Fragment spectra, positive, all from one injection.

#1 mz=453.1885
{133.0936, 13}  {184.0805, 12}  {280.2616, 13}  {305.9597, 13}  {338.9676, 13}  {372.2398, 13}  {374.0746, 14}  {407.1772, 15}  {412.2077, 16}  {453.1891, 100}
Ion formula probably C24H30NaO7+. Another ion of the same compound would help confirm this. Some main peaks are unassigned, so the spectrum may be mixed. Retention time: 6.9 min.

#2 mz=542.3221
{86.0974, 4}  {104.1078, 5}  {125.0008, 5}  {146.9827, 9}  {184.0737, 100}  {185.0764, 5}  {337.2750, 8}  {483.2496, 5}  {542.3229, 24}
Ion formula probably C26H50NNaO7P+. Retention time: 7.8 min.
Peak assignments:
  483.2496 = C23H41NaO7P+ (loss of C3H9N)
  337.2750 = C21H37O3+
  146.9827 = C2H5NaO4P+
  104.1078 = C5H14NO+
  86.0974 = C5H12N+

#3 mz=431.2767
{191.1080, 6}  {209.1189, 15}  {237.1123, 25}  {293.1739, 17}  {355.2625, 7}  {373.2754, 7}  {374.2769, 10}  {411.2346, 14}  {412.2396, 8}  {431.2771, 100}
Ion formula probably C24H40NaO5+. Retention time: 6.2 min.
Peak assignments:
  431.2771 = C24H40NaO5+ (precursor)
  373.2754 = C24H37O3+ (loss of H3NaO2)
  355.2625 = C22H36NaO2+ (loss of C2H4O3)
  293.1739 = C15H26NaO4+
  237.1123 = C13H17O4+
  209.1189 = C12H17O3+
  191.1080 = C12H15O2+

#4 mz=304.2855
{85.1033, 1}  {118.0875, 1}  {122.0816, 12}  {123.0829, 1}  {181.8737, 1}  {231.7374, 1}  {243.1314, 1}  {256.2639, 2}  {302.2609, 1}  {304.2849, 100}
Ion formula probably C17H38NO3+. This scan alone may not settle the call. Retention time: 6.9 min.
Peak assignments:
  304.2849 = C17H38NO3+ (precursor)
  256.2639 = C16H34NO+ (loss of CH4O2)
  122.0816 = C4H12NO3+
  118.0875 = C5H12NO2+

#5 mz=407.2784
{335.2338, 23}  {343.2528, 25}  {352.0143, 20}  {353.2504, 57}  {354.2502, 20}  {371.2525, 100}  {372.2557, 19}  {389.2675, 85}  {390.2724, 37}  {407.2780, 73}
Losses from the precursor: H2O to 389.2675. No formula scored well. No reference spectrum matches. Retention time: 6.5 min.

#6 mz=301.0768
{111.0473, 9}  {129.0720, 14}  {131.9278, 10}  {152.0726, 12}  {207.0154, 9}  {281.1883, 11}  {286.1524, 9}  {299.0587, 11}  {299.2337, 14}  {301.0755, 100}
Ion formula probably C18H15NaOP+. Another ion of the same compound would help confirm this. Retention time: 6.2 min.

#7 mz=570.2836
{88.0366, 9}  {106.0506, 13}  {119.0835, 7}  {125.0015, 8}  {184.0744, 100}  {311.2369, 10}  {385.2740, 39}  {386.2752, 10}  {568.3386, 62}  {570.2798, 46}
A weak lead: LPS 22:6, C28H44NO9P, [M+H]+. Retention time: 7.9 min.
Peak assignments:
  570.2798 = C28H45NO9P+ (precursor)
  184.0744 = C5H15NO4P+
  106.0506 = C3H8NO3+

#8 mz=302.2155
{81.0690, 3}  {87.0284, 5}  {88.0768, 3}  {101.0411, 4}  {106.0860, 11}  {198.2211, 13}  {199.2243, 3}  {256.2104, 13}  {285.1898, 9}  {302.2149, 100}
Ion formula probably C16H32NO2S+. Retention time: 7.8 min.

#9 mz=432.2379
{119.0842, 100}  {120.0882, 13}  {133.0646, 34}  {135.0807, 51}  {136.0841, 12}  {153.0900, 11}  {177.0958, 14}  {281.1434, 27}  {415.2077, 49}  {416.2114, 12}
Ion formula probably C24H34NO6+. Retention time: 7.0 min.

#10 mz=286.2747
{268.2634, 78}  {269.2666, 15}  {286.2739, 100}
Ion formula C17H36NO2+; adduct and structure open. This scan alone may not settle the call. Retention time: 7.1 min.
Peak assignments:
  286.2739 = C17H36NO2+ (precursor)
  268.2634 = C17H34NO+ (loss of H2O)
Ranked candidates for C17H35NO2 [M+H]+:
  0.08 3-dehydro-15-methylhexadecasphinganine, CC(C)CCCCCCCCCCCC(=O)C(N)CO
  0.92 other

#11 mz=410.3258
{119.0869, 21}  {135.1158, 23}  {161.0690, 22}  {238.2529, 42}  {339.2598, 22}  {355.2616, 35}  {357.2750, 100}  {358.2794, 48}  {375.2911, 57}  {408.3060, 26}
Ion formula C24H44NO4+; adduct and structure open. This scan alone may not settle the call. Some main peaks are unassigned, so the spectrum may be mixed. Retention time: 7.6 min.

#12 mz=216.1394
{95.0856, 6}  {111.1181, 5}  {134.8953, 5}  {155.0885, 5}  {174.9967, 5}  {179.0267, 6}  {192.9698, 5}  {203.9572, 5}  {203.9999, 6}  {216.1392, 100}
Ion formula probably C14H18NO+. This scan alone may not settle the call. Retention time: 6.7 min.

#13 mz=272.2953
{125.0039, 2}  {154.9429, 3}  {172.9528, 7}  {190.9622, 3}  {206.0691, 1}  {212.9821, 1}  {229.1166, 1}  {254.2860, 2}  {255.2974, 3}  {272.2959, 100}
Ion formula probably C17H38NO+. Retention time: 7.8 min.

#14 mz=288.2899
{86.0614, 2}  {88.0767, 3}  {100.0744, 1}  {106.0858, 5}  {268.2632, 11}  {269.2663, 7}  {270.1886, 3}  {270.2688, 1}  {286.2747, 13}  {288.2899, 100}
Ion formula C17H38NO2+; adduct and structure open. This scan alone may not settle the call. Retention time: 6.9 min.

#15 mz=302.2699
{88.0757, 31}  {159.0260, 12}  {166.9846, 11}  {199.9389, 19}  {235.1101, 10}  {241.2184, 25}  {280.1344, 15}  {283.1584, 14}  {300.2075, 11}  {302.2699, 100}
Ion formula probably C17H36NO3+. Retention time: 7.4 min.

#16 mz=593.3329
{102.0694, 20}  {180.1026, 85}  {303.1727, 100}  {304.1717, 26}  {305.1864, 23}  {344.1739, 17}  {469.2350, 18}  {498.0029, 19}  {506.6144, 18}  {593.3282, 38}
Likely formula C33H44N4O6 ([M+H]+, ion C33H45N4O6+). Retention time: 6.7 min.

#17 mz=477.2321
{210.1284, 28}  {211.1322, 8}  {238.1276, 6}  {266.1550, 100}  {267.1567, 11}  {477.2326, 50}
No formula scored well. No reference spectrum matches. Retention time: 6.4 min.

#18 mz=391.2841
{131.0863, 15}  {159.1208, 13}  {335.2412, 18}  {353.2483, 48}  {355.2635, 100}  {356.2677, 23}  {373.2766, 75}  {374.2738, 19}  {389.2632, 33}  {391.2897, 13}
Likely formula C24H38O4 ([M+H]+, ion C24H39O4+). Class: Steroids and steroid derivatives. This scan alone may not settle the call. Retention time: 6.1 min.
Peak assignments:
  391.2897 = C24H39O4+ (precursor)
  373.2766 = C24H37O3+ (loss of H2O)
  355.2635 = C24H35O2+ (loss of 2 H2O)
  131.0863 = C10H11+
Ranked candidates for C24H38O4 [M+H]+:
  0.28 7alpha-hydroxy-3-oxo-5beta-cholan-24-oate, CC(CCC(=O)O)C1CCC2C3C(O)CC4CC(=O)CCC4(C)C3CCC12C
  0.10 CC(CCC(=O)O)C1CCC2C3CC(=O)C4CC(O)CCC4(C)C3CCC12C
  0.09 12alpha-hydroxy-3-oxo-5beta-cholan-24-oate, CC(CCC(=O)O)C1CCC2C3CCC4CC(=O)CCC4(C)C3CC(O)C12C
  0.05 3beta-Hydroxy-11-oxo-5beta-cholan-24-oic Acid, CC(CCC(=O)O)C1CCC2C3CCC4CC(O)CCC4(C)C3C(=O)CC12C
  0.03 CC(CC(=O)O)C1CCC2C3CCC4CC(OC=O)CCC4(C)C3CCC12C (in silico)
  0.45 other

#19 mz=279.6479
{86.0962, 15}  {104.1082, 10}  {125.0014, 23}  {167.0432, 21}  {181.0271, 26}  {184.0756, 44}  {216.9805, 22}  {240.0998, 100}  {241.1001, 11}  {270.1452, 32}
No formula scored well. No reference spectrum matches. Retention time: 7.8 min.

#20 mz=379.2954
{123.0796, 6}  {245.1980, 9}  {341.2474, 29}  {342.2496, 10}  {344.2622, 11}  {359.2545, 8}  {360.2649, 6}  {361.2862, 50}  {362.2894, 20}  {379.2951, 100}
Ion formula probably C22H39N2O3+. Retention time: 6.1 min.

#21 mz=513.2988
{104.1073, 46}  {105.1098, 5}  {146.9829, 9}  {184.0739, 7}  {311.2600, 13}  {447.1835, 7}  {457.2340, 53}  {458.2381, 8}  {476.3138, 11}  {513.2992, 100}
Fragments with one fitting formula: 104.1073 C5H14NO+. Commonly read as 104.1073 (choline), though other structures fit. No formula scored well. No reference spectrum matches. Retention time: 7.7 min.

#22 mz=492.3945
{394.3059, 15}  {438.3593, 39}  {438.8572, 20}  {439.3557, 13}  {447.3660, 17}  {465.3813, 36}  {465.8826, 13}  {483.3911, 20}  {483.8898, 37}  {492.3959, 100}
No formula scored well. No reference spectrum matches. Retention time: 6.3 min.

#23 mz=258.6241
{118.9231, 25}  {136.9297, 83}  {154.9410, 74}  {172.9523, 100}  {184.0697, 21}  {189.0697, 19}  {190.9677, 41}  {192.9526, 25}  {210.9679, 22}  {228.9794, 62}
Reads as inorganic or metal-containing ion. Retention time: 7.9 min.

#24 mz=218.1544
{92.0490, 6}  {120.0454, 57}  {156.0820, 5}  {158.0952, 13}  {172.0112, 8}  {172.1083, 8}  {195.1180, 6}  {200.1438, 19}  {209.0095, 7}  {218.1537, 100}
Likely formula C14H19NO ([M+H]+, ion C14H20NO+). Retention time: 7.1 min.
Peak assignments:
  218.1537 = C14H20NO+ (precursor)
  200.1438 = C14H18N+ (loss of H2O)
  156.0820 = C11H10N+ (loss of C3H10O)
  120.0454 = C7H6NO+ (loss of C7H14)
  92.0490 = C6H6N+

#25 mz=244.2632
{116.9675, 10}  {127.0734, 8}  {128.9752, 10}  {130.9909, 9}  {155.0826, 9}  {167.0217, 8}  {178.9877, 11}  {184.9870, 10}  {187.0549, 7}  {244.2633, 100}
Ion formula probably C15H34NO+. This scan alone may not settle the call. Retention time: 6.6 min.

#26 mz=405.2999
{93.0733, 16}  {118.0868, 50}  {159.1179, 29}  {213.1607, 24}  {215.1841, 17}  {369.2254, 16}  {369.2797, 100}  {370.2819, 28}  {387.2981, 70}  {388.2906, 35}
Ion formula probably C25H41O4+. Some main peaks are unassigned, so the spectrum may be mixed. Retention time: 6.9 min.

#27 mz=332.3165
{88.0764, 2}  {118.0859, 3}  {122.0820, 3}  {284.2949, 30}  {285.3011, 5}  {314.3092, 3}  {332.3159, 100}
Ion formula probably C19H42NO3+. This scan alone may not settle the call. Retention time: 7.8 min.
Peak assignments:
  332.3159 = C19H42NO3+ (precursor)
  284.2949 = C18H38NO+ (loss of CH4O2)
  122.0820 = C4H12NO3+
  118.0859 = C5H12NO2+
  88.0764 = C4H10NO+

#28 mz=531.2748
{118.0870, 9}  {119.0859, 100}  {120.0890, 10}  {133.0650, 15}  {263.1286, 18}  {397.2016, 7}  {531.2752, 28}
Fragments with one fitting formula: 119.0859 C9H11+, 118.0870 C5H12NO2+. No formula scored well. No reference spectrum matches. Retention time: 7.3 min.

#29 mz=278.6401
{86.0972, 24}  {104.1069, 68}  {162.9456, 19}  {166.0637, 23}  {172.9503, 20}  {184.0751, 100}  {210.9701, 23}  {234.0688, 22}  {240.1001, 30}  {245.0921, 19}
No formula scored well. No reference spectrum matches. Retention time: 7.6 min.

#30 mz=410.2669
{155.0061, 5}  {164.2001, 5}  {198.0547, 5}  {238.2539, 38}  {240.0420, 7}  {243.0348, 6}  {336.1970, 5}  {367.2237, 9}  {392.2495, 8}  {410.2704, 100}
Ion formula probably C19H41NO6P+. This scan alone may not settle the call. Retention time: 7.6 min.

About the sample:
Organism or sample type: Mus musculus
Acquired on: Bruker impact HD (Q-TOF)
Preparation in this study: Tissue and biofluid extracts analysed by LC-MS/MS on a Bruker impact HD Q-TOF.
Run details: material: colon; treatment: saline (vehicle control); time: embryonic day 17.5
Dataset: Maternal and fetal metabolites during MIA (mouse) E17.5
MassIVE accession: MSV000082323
